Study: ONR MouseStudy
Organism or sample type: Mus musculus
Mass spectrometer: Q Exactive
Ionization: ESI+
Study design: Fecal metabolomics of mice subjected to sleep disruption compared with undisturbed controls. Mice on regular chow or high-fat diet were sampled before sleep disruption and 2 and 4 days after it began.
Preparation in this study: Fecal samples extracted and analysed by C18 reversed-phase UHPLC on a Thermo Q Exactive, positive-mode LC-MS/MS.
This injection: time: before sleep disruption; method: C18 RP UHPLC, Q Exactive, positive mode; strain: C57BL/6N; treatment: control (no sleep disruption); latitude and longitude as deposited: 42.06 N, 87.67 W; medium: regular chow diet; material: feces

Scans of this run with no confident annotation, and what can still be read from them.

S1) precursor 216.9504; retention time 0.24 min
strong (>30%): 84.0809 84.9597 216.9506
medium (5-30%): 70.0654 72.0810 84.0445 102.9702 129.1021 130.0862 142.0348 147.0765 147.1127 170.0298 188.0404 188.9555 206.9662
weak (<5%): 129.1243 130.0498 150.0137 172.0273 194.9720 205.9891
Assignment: Neutral losses: CO to 188.9555. No formula scored well. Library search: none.

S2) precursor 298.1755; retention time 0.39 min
strong (>30%): 84.0809 [C5H10N+] 110.0713 [C5H8N3+] 122.0713 [C6H8N3+] 136.0617 252.1340 [C12H18N3O3+] 252.1703 [C13H22N3O2+] 298.1750 [precursor]
medium (5-30%): 70.0655 [C4H8N+] 72.0810 [C4H10N+] 86.0966 [C5H12N+] 95.0604 [C5H7N2+] 116.0706 [C5H10NO2+] 126.0553 [C6H8NO2+] 130.0862 [C6H12NO2+] 136.0397 [C7H6NO2+] 136.0755 [C8H10NO+] 137.0460 [C7H7NO2+•] 152.0567 152.0705 [C8H10NO2+] 156.0768 [C6H10N3O2+] 166.0721 281.1131
Assignment: Likely formula C14H23N3O4 ([M+H]+, ion C14H24N3O4+). Estimated probability 0.75.

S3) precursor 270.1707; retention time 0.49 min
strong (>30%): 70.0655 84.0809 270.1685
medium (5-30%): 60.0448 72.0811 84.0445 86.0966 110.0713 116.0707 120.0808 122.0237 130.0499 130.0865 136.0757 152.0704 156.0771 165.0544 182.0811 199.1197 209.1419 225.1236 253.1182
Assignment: Fragments with one fitting formula: 130.0499 C5H8NO3+, 120.0808 C8H10N+, 116.0707 C5H10NO2+, 86.0966 C5H12N+, 84.0809 C5H10N+, 84.0445 C4H6NO+, 72.0811 C4H10N+, 70.0655 C4H8N+, 60.0448 C2H6NO+. Commonly read as 120.0808 (phenylalanine immonium), 86.0966 (leucine or isoleucine immonium), 84.0809 (lysine or pipecolate immonium), though other structures fit. No formula scored well. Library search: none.

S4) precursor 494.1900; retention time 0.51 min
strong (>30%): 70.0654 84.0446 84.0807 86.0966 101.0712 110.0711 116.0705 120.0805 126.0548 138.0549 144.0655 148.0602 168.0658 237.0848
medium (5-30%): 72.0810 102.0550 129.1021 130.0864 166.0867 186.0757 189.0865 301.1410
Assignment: Fragments with one fitting formula: 144.0655 C6H10NO3+, 120.0805 C8H10N+, 116.0705 C5H10NO2+, 102.0550 C4H8NO2+, 101.0712 C4H9N2O+, 86.0966 C5H12N+, 84.0807 C5H10N+, 84.0446 C4H6NO+, 72.0810 C4H10N+, 70.0654 C4H8N+. Commonly read as 120.0805 (phenylalanine immonium), 86.0966 (leucine or isoleucine immonium), 84.0807 (lysine or pipecolate immonium), though other structures fit. No formula scored well. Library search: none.

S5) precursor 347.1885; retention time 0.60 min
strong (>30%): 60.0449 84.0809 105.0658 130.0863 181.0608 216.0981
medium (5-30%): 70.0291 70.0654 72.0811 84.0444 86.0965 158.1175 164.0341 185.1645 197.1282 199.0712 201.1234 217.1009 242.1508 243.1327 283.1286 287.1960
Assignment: Fragments with one fitting formula: 86.0965 C5H12N+, 84.0809 C5H10N+, 84.0444 C4H6NO+, 72.0811 C4H10N+, 70.0654 C4H8N+, 70.0291 C3H4NO+, 60.0449 C2H6NO+. Commonly read as 86.0965 (leucine or isoleucine immonium), 84.0809 (lysine or pipecolate immonium), though other structures fit. No formula scored well. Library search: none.

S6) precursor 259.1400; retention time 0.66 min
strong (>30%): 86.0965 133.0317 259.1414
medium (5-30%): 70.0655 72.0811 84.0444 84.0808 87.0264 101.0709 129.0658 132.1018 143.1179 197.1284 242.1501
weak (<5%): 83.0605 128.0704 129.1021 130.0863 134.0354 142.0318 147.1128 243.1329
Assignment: Fragments with one fitting formula: 101.0709 C4H9N2O+, 86.0965 C5H12N+, 84.0808 C5H10N+, 84.0444 C4H6NO+, 83.0605 C4H7N2+, 72.0811 C4H10N+, 70.0655 C4H8N+. Commonly read as 86.0965 (leucine or isoleucine immonium), 84.0808 (lysine or pipecolate immonium), 84.0444 (glutamate or glutamine fragment), though other structures fit. No formula scored well. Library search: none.

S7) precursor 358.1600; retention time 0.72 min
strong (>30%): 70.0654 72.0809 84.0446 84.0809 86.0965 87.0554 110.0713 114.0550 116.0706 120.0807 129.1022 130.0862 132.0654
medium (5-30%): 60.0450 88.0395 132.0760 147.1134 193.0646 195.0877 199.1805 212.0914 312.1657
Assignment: Fragments with one fitting formula: 132.0654 C5H10NO3+, 120.0807 C8H10N+, 116.0706 C5H10NO2+, 114.0550 C5H8NO2+, 88.0395 C3H6NO2+, 87.0554 C3H7N2O+, 86.0965 C5H12N+, 84.0809 C5H10N+, 84.0446 C4H6NO+, 72.0809 C4H10N+, 70.0654 C4H8N+, 60.0450 C2H6NO+. Commonly read as 120.0807 (phenylalanine immonium), 86.0965 (leucine or isoleucine immonium), 84.0809 (lysine or pipecolate immonium), though other structures fit. Ranked ion formulas (unconfirmed): C15H24N3O7+ 0.22. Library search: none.

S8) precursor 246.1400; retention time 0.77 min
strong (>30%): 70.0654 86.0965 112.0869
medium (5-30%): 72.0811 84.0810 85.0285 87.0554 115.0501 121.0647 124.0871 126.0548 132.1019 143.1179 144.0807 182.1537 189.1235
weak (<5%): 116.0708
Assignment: Fragments with one fitting formula: 87.0554 C3H7N2O+. No formula scored well. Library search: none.

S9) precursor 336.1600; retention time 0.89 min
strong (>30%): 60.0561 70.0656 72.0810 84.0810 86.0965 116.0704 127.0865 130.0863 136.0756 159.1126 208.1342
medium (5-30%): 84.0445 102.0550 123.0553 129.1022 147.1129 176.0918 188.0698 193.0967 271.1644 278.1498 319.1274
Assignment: Fragments with one fitting formula: 116.0704 C5H10NO2+, 102.0550 C4H8NO2+, 86.0965 C5H12N+, 84.0810 C5H10N+, 84.0445 C4H6NO+, 72.0810 C4H10N+, 70.0656 C4H8N+. Commonly read as 86.0965 (leucine or isoleucine immonium), 84.0810 (lysine or pipecolate immonium), 70.0656 (proline immonium), though other structures fit. No formula scored well. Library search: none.

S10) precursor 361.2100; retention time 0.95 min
strong (>30%): 70.0654 [C4H8N+] 72.0811 [C4H10N+] 74.0603 [C3H8NO+] 84.0810 [C5H10N+] 86.0965 [C5H12N+] 110.0712 [C5H8N3+] 156.0772 [C6H10N3O2+]
medium (5-30%): 84.0445 [C4H6NO+] 116.0707 [C5H10NO2+] 119.0816 [C4H11N2O2+] 120.0807 [C8H10N+] 130.0861 [C6H12NO2+] 131.0814 [C5H11N2O2+] 132.1018 [C6H14NO2+] 136.0754 [C8H10NO+] 147.1130 [C6H15N2O2+] 159.0761 [C6H11N2O3+] 177.1307 203.1392 [C9H19N2O3+] 212.1029 [C9H14N3O3+] 232.1694 [C13H20N4+•] 316.1183
Assignment: Tentative composition C15H29N4O6+. Estimated probability 0.56.

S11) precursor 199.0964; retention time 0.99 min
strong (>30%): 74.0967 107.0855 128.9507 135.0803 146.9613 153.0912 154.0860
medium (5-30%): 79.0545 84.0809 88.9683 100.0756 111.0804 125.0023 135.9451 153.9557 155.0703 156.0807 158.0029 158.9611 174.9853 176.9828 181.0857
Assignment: Neutral losses: H2O to 181.0857, CH2O2 to 153.0912, CH2O2 + H2O to 135.0803. Fragments with one fitting formula: 156.0807 C11H10N+, 107.0855 C8H11+, 79.0545 C6H7+. No formula scored well. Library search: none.

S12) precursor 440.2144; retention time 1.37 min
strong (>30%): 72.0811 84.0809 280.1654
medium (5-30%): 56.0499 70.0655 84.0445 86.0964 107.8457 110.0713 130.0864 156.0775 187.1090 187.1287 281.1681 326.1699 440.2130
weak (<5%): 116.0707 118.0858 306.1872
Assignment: Fragments with one fitting formula: 86.0964 C5H12N+, 84.0809 C5H10N+, 84.0445 C4H6NO+, 72.0811 C4H10N+, 70.0655 C4H8N+, 56.0499 C3H6N+. Commonly read as 84.0809 (lysine or pipecolate immonium), 70.0655 (proline immonium), though other structures fit. No formula scored well. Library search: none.

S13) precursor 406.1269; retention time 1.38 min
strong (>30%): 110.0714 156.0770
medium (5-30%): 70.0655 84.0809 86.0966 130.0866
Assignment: Fragments with one fitting formula: 86.0966 C5H12N+, 84.0809 C5H10N+, 70.0655 C4H8N+. Ranked ion formulas (unconfirmed): C15H24N3O8S+ 0.19. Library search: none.

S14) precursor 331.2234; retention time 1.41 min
strong (>30%): 70.0655 [C4H8N+] 72.0811 [C4H10N+] 84.0809 [C5H10N+] 86.0965 [C5H12N+] 128.0707 [C6H10NO2+] 130.0862 [C6H12NO2+] 331.2233 [precursor]
medium (5-30%): 74.0603 [C3H8NO+] 84.0446 [C4H6NO+] 116.0703 [C5H10NO2+] 120.0807 [C8H10N+] 129.1024 [C6H13N2O+] 171.1129 [C8H15N2O2+] 187.1441 [C9H19N2O2+] 229.1555 [C11H21N2O3+] 268.1893 [C15H26NO3+]
weak (<5%): 85.0843 110.0709 185.0919 [C8H13N2O3+] 199.1073 [C9H15N2O3+] 269.1940
Assignment: Likely formula C16H30N2O5 ([M+H]+, ion C16H31N2O5+). Estimated probability 0.70.

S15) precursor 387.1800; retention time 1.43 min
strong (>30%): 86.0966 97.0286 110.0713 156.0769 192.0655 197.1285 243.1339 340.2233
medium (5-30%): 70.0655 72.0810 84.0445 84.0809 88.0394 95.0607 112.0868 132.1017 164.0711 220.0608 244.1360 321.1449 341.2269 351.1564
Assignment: Fragments with one fitting formula: 95.0607 C5H7N2+, 88.0394 C3H6NO2+, 86.0966 C5H12N+, 84.0809 C5H10N+, 84.0445 C4H6NO+, 72.0810 C4H10N+, 70.0655 C4H8N+. Commonly read as 86.0966 (leucine or isoleucine immonium), 84.0809 (lysine or pipecolate immonium), 84.0445 (glutamate or glutamine fragment), though other structures fit. No formula scored well. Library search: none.

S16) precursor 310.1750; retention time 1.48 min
strong (>30%): 84.0809 [C5H10N+] 86.0965 [C5H12N+] 110.0713 [C5H8N3+] 156.0770 [C6H10N3O2+] 264.0176 282.0279 310.1746 [precursor]
medium (5-30%): 70.0653 [C4H8N+] 72.0812 [C4H10N+] 95.0605 [C5H7N2+] 95.0856 [C7H11+] 116.0707 [C5H10NO2+] 120.0808 [C8H10N+] 121.0285 [C7H5O2+] 129.1025 [C6H13N2O+] 130.0867 [C6H12NO2+] 147.1137 [C6H15N2O2+] 283.0304
weak (<5%): 102.0550 [C4H8NO2+] 111.0747 164.1077 [C10H14NO+] 206.1173 [C12H16NO2+]
Assignment: Tentative composition C15H24N3O4+. May be an in-source fragment. Estimated probability 0.59.

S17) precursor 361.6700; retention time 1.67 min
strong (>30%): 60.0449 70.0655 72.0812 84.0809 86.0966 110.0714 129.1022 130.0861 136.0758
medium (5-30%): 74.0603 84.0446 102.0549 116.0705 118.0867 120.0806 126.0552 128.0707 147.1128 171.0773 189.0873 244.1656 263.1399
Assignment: Fragments with one fitting formula: 120.0806 C8H10N+, 118.0867 C5H12NO2+, 116.0705 C5H10NO2+, 102.0549 C4H8NO2+, 86.0966 C5H12N+, 84.0809 C5H10N+, 84.0446 C4H6NO+, 74.0603 C3H8NO+, 72.0812 C4H10N+, 70.0655 C4H8N+, 60.0449 C2H6NO+. Commonly read as 120.0806 (phenylalanine immonium), 86.0966 (leucine or isoleucine immonium), 84.0809 (lysine or pipecolate immonium), though other structures fit. No formula scored well. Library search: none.

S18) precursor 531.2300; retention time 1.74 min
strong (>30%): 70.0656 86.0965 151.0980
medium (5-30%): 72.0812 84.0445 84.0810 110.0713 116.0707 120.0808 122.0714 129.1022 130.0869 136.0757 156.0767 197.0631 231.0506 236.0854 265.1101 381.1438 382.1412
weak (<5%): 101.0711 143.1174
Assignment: Fragments with one fitting formula: 130.0869 C6H12NO2+, 120.0808 C8H10N+, 116.0707 C5H10NO2+, 86.0965 C5H12N+, 84.0810 C5H10N+, 84.0445 C4H6NO+, 72.0812 C4H10N+, 70.0656 C4H8N+. Commonly read as 86.0965 (leucine or isoleucine immonium), 84.0810 (lysine or pipecolate immonium), 84.0445 (glutamate or glutamine fragment), though other structures fit. No formula scored well. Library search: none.

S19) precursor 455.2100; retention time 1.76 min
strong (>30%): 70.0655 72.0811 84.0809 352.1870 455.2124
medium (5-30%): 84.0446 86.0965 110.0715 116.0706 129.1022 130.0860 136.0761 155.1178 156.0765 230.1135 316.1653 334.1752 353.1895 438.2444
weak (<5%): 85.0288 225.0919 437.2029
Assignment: Fragments with one fitting formula: 136.0761 C8H10NO+, 116.0706 C5H10NO2+, 86.0965 C5H12N+, 84.0809 C5H10N+, 84.0446 C4H6NO+, 72.0811 C4H10N+, 70.0655 C4H8N+. Commonly read as 86.0965 (leucine or isoleucine immonium), 84.0809 (lysine or pipecolate immonium), 70.0655 (proline immonium), though other structures fit. Ranked ion formulas (unconfirmed): C24H31N4O3S+ 0.11. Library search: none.

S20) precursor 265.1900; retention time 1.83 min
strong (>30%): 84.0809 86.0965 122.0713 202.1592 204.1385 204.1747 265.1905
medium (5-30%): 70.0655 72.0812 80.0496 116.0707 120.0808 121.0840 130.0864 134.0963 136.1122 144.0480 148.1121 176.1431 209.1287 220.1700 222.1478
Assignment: Neutral losses: CH3NO to 220.1700, C4H8 to 209.1287. Fragments with one fitting formula: 148.1121 C10H14N+, 136.1122 C9H14N+, 134.0963 C9H12N+, 120.0808 C8H10N+, 116.0707 C5H10NO2+, 86.0965 C5H12N+, 84.0809 C5H10N+, 80.0496 C5H6N+, 72.0812 C4H10N+, 70.0655 C4H8N+. Commonly read as 120.0808 (phenylalanine immonium), 86.0965 (leucine or isoleucine immonium), 84.0809 (lysine or pipecolate immonium), though other structures fit. No formula scored well. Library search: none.

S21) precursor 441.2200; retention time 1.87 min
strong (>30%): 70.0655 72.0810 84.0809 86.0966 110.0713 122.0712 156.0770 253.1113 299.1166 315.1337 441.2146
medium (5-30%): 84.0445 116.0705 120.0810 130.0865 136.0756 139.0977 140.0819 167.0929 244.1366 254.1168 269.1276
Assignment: Fragments with one fitting formula: 120.0810 C8H10N+, 116.0705 C5H10NO2+, 86.0966 C5H12N+, 84.0809 C5H10N+, 84.0445 C4H6NO+, 72.0810 C4H10N+, 70.0655 C4H8N+. Commonly read as 120.0810 (phenylalanine immonium), 86.0966 (leucine or isoleucine immonium), 84.0809 (lysine or pipecolate immonium), though other structures fit. No formula scored well. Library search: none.

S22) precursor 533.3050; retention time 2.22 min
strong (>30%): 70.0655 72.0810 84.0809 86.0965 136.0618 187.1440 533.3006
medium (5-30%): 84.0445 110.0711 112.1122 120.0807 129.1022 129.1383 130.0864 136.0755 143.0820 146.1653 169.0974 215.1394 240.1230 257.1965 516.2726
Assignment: Fragments with one fitting formula: 146.1653 C7H20N3+, 129.1383 C7H17N2+, 120.0807 C8H10N+, 112.1122 C7H14N+, 86.0965 C5H12N+, 84.0809 C5H10N+, 84.0445 C4H6NO+, 72.0810 C4H10N+, 70.0655 C4H8N+. Commonly read as 120.0807 (phenylalanine immonium), 86.0965 (leucine or isoleucine immonium), 84.0809 (lysine or pipecolate immonium), though other structures fit. No formula scored well. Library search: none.
